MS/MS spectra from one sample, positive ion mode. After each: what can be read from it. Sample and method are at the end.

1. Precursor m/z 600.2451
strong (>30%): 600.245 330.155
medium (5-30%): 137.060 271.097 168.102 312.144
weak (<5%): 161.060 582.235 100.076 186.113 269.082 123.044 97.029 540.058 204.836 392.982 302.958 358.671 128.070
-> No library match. Tentative formulas, best first: C31H38NO11+ (score 0.77, explains 85%). The first would be C31H37NO11 as [M+H]+. Assuming C31H38NO11+: fragment formulas: 582.235 C31H36NO10+, 330.155 C15H24NO7+, 312.144 C15H22NO6+, 271.097 C16H15O4+, 269.082 C16H13O4+, 186.113 C9H16NO3+, 168.102 C9H14NO2+, 161.060 C10H9O2+, 137.060 C8H9O2+, 123.044 C7H7O2+, 100.076 C5H10NO+, 97.029 C5H5O2+. Losses from the precursor: H2O to 582.235. Elutes at 294 s.

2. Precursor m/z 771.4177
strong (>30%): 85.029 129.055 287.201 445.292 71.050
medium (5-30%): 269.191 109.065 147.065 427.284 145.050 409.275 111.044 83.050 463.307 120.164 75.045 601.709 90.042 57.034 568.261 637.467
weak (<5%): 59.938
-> Ion formula probably C39H63O15+. Elutes at 299 s.
Peaks: 57.034 C3H5O+; 71.050 C4H7O+; 75.045 C3H7O2+; 83.050 C5H7O+; 85.029 C4H5O2+; 109.065 C7H9O+; 111.044 C6H7O2+; 129.055 C6H9O3+; 145.050 C6H9O4+; 147.065 C6H11O4+; 269.191 C19H25O+; 287.201 C19H27O2+; 409.275 C27H37O3+; 427.284 C27H39O4+; 463.307 C27H43O6+

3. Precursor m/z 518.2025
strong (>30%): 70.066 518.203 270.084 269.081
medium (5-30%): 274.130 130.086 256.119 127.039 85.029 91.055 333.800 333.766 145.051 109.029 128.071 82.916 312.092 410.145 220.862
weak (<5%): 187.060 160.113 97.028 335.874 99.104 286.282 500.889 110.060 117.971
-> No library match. No confident formula. Low-mass fragments fit 130.086 C6H12NO2+, 128.071 C6H10NO2+, 127.039 C6H7O3+, 109.029 C6H5O2+, 91.055 C7H7+, 85.029 C4H5O2+, 70.066 C4H8N+. Commonly read as 70.066 (proline immonium), though other structures fit. Elutes at 303 s.

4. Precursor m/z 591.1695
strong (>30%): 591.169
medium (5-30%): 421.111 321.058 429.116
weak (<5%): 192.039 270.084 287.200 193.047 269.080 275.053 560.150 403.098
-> Ion formula probably C26H32NaO14+. Elutes at 289 s.
Ranked candidates for C26H32O14 [M+Na]+: Mulberroside A, OCC1OC(Oc2cc(O)cc(C=Cc3ccc(OC4OC(CO)C(O)C(O)C4O)cc3O)c2)C(O)C(O)C1O: 0.20; none of these: 0.80
Peaks: 192.039 C8H9NaO4+•; 193.047 C8H10NaO4+; 269.080 C16H13O4+; 275.053 C12H12NaO6+; 287.200 C19H27O2+; 321.058 C13H14NaO8+; 403.098 C18H20NaO9+; 421.111 C18H22NaO10+; 429.116 C20H22NaO9+; 591.169 C26H32NaO14+ (precursor)

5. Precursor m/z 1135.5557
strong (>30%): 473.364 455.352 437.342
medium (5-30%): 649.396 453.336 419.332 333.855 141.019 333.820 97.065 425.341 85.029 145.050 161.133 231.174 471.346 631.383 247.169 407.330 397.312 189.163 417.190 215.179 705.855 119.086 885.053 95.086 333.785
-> Likely formula C54H86O25 ([M+H]+, ion C54H87O25+). Elutes at 288 s.
Peaks: 85.029 C4H5O2+; 95.086 C7H11+; 97.065 C6H9O+; 119.086 C9H11+; 141.019 C6H5O4+; 145.050 C6H9O4+; 161.133 C12H17+; 215.179 C16H23+; 231.174 C16H23O+; 247.169 C16H23O2+; 397.312 C27H41O2+; 407.330 C29H43O+; 417.190 C23H29O7+; 419.332 C30H43O+; 425.341 C29H45O2+; 437.342 C30H45O2+; 453.336 C30H45O3+; 455.352 C30H47O3+; 471.346 C30H47O4+; 473.364 C30H49O4+; 631.383 C36H55O9+; 649.396 C36H57O10+

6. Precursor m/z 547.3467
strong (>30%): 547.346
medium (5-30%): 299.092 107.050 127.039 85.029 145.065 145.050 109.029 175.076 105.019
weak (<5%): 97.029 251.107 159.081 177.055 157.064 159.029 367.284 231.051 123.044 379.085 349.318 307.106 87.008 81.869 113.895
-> Ion formula probably C26H52NaO10+. A better scan would help confirm this. Elutes at 293 s.
Peaks: 85.029 C4H5O2+; 87.008 C3H3O3+; 97.029 C5H5O2+; 105.019 C3H5O4+; 107.050 C7H7O+; 109.029 C6H5O2+; 123.044 C7H7O2+; 127.039 C6H7O3+; 145.050 C6H9O4+; 145.065 C10H9O+; 157.064 C11H9O+; 159.029 C6H7O5+; 159.081 C11H11O+; 175.076 C11H11O2+; 177.055 C10H9O3+; 231.051 C9H11O7+; 367.284 C20H40NaO4+; 547.346 C26H52NaO10+ (precursor)

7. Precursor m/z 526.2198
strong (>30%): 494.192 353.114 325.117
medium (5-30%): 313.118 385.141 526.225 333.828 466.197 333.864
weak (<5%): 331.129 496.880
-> Ion formula probably C27H32N3O8+. Elutes at 292 s.
Peaks: 313.118 C17H17N2O4+; 325.117 C18H17N2O4+; 331.129 C17H19N2O5+; 353.114 C19H17N2O5+; 385.141 C20H21N2O6+; 466.197 C25H28N3O6+ (C2H4O2 lost); 494.192 C26H28N3O7+ (CH4O lost); 526.225 C27H32N3O8+ (precursor)

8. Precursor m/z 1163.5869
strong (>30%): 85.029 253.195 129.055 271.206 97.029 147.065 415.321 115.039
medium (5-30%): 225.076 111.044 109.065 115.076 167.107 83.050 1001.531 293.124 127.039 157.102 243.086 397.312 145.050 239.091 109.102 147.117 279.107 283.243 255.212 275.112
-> Likely formula C56H90O25 ([M+H]+, ion C56H91O25+). Elutes at 295 s.
Peaks: 83.050 C5H7O+; 85.029 C4H5O2+; 97.029 C5H5O2+; 109.065 C7H9O+; 109.102 C8H13+; 111.044 C6H7O2+; 115.039 C5H7O3+; 115.076 C6H11O2+; 127.039 C6H7O3+; 129.055 C6H9O3+; 145.050 C6H9O4+; 147.065 C6H11O4+; 147.117 C11H15+; 157.102 C12H13+; 167.107 C10H15O2+; 225.076 C11H13O5+; 239.091 C12H15O5+; 243.086 C11H15O6+; 253.195 C19H25+; 255.212 C19H27+; 271.206 C19H27O+; 275.112 C12H19O7+; 279.107 C11H19O8+; 283.243 C21H31+; 293.124 C12H21O8+; 397.312 C27H41O2+; 415.321 C27H43O3+; 1001.531 C50H81O20+

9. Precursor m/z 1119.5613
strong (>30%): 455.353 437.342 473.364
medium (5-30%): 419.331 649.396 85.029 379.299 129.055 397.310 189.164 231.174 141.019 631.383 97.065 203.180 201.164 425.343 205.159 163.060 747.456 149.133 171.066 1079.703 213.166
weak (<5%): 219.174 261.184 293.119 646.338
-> Tentatively CC1OC(OC2C(OC3C(OC4CCC5(C)C(CCC6(C)C5CC=C5C7CC(C)(COC8OC(CO)C(O)C(O)C8O)CC(=O)C7(C)CCC56C)C4(C)CO)OC(C(=O)O)C(O)C3O)OC(CO)C(O)C2O)C(O)C(O)C1O or a related isomer (C54H86O24, [M+H]+). Elutes at 293 s.
Ranked candidates for C54H86O24 [M+H]+: CC1OC(OC2C(OC3C(OC4CCC5(C)C(CCC6(C)C5CC=C5C7CC(C)(COC8OC(CO)C(O)C(O)C8O)CC(=O)C7(C)CCC56C)C4(C)CO)OC(C(=O)O)C(O)C3O)OC(CO)C(O)C2O)C(O)C(O)C1O: 0.11; none of these: 0.89
Peaks: 85.029 C4H5O2+; 97.065 C6H9O+; 129.055 C6H9O3+; 141.019 C6H5O4+; 149.133 C11H17+; 163.060 C6H11O5+; 171.066 C8H11O4+; 189.164 C14H21+; 201.164 C15H21+; 203.180 C15H23+; 205.159 C14H21O+; 219.174 C15H23O+; 231.174 C16H23O+; 261.184 C17H25O2+; 379.299 C27H39O+; 397.310 C27H41O2+; 419.331 C30H43O+; 425.343 C29H45O2+; 437.342 C30H45O2+; 455.353 C30H47O3+; 473.364 C30H49O4+; 631.383 C36H55O9+; 649.396 C36H57O10+; 747.456 C38H67O14+

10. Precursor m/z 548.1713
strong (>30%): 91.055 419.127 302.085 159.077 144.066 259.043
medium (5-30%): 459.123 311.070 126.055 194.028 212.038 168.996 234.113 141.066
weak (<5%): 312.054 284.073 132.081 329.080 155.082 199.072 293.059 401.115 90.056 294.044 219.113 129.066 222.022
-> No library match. No confident formula. Losses from the precursor: C5H7NO3 to 419.127. Low-mass fragments fit 159.077 C6H11N2O3+, 144.066 C6H10NO3+, 141.066 C6H9N2O2+, 126.055 C6H8NO2+, 91.055 C7H7+. Commonly read as 91.055 (benzyl or tropylium), though other structures fit. Elutes at 300 s.

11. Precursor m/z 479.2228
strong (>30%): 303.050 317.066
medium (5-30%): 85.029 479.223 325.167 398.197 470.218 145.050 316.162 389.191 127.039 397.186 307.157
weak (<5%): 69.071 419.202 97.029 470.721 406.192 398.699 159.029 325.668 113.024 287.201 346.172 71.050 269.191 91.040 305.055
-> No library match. No confident formula. Low-mass fragments fit 127.039 C6H7O3+, 85.029 C4H5O2+. Elutes at 286 s.

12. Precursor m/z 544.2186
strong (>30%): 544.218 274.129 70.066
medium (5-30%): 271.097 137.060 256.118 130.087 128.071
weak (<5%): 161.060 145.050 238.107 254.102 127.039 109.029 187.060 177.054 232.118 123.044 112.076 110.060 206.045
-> Ion formula probably C28H34NO10+. A better scan would help confirm this. Elutes at 298 s.
Peaks: 70.066 C4H8N+; 127.039 C6H7O3+; 128.071 C6H10NO2+; 130.087 C6H12NO2+; 137.060 C8H9O2+; 145.050 C6H9O4+; 161.060 C10H9O2+; 238.107 C12H16NO4+; 254.102 C12H16NO5+; 256.118 C12H18NO5+; 271.097 C16H15O4+; 274.129 C12H20NO6+; 544.218 C28H34NO10+ (precursor)

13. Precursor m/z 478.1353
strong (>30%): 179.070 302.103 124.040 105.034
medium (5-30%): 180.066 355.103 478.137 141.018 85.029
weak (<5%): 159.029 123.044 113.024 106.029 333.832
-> Ion formula probably C22H24NO11+. Elutes at 300 s.
Peaks: 85.029 C4H5O2+; 105.034 C7H5O+; 123.044 C7H7O2+; 124.040 C6H6NO2+; 141.018 C6H5O4+; 159.029 C6H7O5+; 179.070 C10H11O3+; 180.066 C9H10NO3+; 302.103 C16H16NO5+; 355.103 C16H19O9+; 478.137 C22H24NO11+ (precursor)

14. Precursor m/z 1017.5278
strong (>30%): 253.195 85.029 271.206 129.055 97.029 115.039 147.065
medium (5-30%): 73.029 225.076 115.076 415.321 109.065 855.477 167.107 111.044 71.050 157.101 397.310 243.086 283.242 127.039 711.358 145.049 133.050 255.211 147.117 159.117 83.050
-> Tentatively coreajaponins A, CC(CCC1(O)OC2CC3C4CC=C5CC(OC6OC(CO)C(OC7OCC(O)C(O)C7O)C(O)C6OC6OC(C)C(O)C(O)C6O)CCC5(C)C4CCC3(C)C2C1C)COC1OC(CO)C(O)C(O)C1O or a related isomer (C50H82O22, [M+H-H2O]+). Class: Steroids and steroid derivatives. Elutes at 303 s.
Peaks: 71.050 C4H7O+; 73.029 C3H5O2+; 83.050 C5H7O+; 85.029 C4H5O2+; 97.029 C5H5O2+; 109.065 C7H9O+; 111.044 C6H7O2+; 115.039 C5H7O3+; 115.076 C6H11O2+; 127.039 C6H7O3+; 129.055 C6H9O3+; 133.050 C5H9O4+; 145.049 C6H9O4+; 147.065 C6H11O4+; 147.117 C11H15+; 157.101 C12H13+; 159.117 C12H15+; 167.107 C10H15O2+; 225.076 C11H13O5+; 243.086 C11H15O6+; 253.195 C19H25+; 255.211 C19H27+; 271.206 C19H27O+; 283.242 C21H31+; 397.310 C27H41O2+; 415.321 C27H43O3+; 711.358 C36H55O14+; 855.477 C44H71O16+

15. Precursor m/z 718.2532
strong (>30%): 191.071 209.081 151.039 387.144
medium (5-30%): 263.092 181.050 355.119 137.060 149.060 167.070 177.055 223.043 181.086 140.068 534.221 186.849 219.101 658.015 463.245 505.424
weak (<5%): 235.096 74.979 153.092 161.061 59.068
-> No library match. Tentative formulas, best first: C29H45NNaO18+ (score 0.40, explains 91%). Elutes at 297 s.

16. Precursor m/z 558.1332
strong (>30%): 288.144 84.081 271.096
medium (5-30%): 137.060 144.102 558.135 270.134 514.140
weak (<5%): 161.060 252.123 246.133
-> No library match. No confident formula. Low-mass fragments fit 144.102 C7H14NO2+, 84.081 C5H10N+. Commonly read as 84.081 (lysine or pipecolate immonium), though other structures fit. Elutes at 305 s.

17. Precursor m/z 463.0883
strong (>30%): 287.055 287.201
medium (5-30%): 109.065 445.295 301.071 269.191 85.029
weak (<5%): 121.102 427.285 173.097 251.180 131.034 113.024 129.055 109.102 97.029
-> Likely Luteolin 7-glucuronide, O=C(O)C1OC(Oc2cc(O)c3c(=O)cc(-c4ccc(O)c(O)c4)oc3c2)C(O)C(O)C1O or a close isomer (C21H18O12, [M+H]+). Elutes at 293 s.
Ranked candidates for C21H18O12 [M+H]+: Scutellarein-7-glucuronide, O=C(O)C1OC(Oc2cc3oc(-c4ccc(O)cc4)cc(=O)c3c(O)c2O)C(O)C(O)C1O: 0.23; Luteolin 7-glucuronide, O=C(O)C1OC(Oc2cc(O)c3c(=O)cc(-c4ccc(O)c(O)c4)oc3c2)C(O)C(O)C1O: 0.03; none of these: 0.74
Peaks: 85.029 C4H5O2+; 109.065 C7H9O+; 121.102 C9H13+; 287.055 C15H11O6+; 301.071 C16H13O6+

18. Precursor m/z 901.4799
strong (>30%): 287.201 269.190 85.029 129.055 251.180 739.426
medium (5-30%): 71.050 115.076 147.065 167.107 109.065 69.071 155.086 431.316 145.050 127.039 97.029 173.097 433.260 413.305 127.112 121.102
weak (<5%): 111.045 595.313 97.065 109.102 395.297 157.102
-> Likely formula C45H72O18 ([M+H]+, ion C45H73O18+). Elutes at 285 s.
Peaks: 69.071 C5H9+; 71.050 C4H7O+; 85.029 C4H5O2+; 97.029 C5H5O2+; 97.065 C6H9O+; 109.065 C7H9O+; 109.102 C8H13+; 111.045 C6H7O2+; 115.076 C6H11O2+; 121.102 C9H13+; 127.039 C6H7O3+; 127.112 C8H15O+; 129.055 C6H9O3+; 145.050 C6H9O4+; 147.065 C6H11O4+; 155.086 C12H11+; 157.102 C12H13+; 167.107 C10H15O2+; 173.097 C12H13O+; 251.180 C19H23+; 269.190 C19H25O+; 287.201 C19H27O2+; 413.305 C27H41O3+; 431.316 C27H43O4+; 433.260 C25H37O6+; 595.313 C31H47O11+; 739.426 C39H63O13+

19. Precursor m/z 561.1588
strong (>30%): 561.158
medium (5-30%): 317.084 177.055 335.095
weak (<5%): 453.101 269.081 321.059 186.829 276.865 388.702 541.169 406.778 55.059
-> Ion formula probably C25H30NaO13+. Elutes at 296 s.
Peaks: 177.055 C10H9O3+; 269.081 C16H13O4+; 317.084 C11H18NaO9+; 321.059 C13H14NaO8+; 335.095 C11H20NaO10+; 453.101 C18H22NaO12+; 561.158 C25H30NaO13+ (precursor)

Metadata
Organism: Melilotus officinalis
Mass spectrometer: Orbitrap Fusion
Run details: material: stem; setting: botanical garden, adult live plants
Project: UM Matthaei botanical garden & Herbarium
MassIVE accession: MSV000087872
